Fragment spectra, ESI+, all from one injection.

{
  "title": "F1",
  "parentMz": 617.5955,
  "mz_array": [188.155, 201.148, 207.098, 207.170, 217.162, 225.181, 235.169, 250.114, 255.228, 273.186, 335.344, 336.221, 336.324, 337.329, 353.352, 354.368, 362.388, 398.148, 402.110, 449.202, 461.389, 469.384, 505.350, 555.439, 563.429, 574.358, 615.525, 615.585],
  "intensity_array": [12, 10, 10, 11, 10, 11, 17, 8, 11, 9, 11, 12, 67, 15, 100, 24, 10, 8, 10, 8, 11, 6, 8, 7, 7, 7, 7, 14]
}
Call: Ion C40H77N2O2+, likely [M+H]+ of C40H76N2O2; structure open. Class: Fatty Acyls. RT 11.3 min.
Peak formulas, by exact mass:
  188.155 C14H20+•
  235.169 C15H23O2+
  336.324 C22H42NO+
  353.352 C22H45N2O+
Possible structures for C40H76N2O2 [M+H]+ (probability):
  N-[4-[[(E)-octadec-9-enoyl]amino]butyl]octadec-9-enamide, CCCCCCCCC=CCCCCCCCC(=O)NCCCCNC(=O)CCCCCCCC=CCCCCCCCC 0.32
  CCCCCCCCC=CCCCCCCCC(=O)NCC(C)CNC(=O)CCCCCCCC=CCCCCCCCC 0.05
  something else 0.63

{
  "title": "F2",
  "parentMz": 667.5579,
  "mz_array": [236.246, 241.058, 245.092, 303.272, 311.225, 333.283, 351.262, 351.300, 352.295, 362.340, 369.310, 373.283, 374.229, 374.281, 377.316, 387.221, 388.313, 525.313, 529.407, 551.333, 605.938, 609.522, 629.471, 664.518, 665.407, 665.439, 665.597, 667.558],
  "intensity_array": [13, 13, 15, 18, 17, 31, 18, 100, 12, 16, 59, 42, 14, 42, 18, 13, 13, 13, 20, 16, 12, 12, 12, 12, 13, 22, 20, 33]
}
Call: Ion formula probably C39H75N2O6+. This scan alone may not settle the call. RT 11.8 min.

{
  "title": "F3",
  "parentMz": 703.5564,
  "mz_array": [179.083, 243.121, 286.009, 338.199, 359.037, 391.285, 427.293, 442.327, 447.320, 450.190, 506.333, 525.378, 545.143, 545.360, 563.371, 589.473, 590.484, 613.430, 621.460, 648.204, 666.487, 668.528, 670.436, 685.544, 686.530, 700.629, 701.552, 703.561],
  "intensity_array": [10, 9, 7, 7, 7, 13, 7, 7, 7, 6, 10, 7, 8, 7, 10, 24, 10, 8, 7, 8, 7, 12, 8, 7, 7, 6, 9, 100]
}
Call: Ion formula probably C40H76N2NaO6+. Another ion of the same compound would help confirm this. RT 11.9 min.

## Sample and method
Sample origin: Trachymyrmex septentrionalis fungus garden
Acquired on: maXis
Sample metadata: material: fungus garden; method: C18 reversed phase, ESI, maXis Q-TOF; extract: dichloromethane/methanol
Data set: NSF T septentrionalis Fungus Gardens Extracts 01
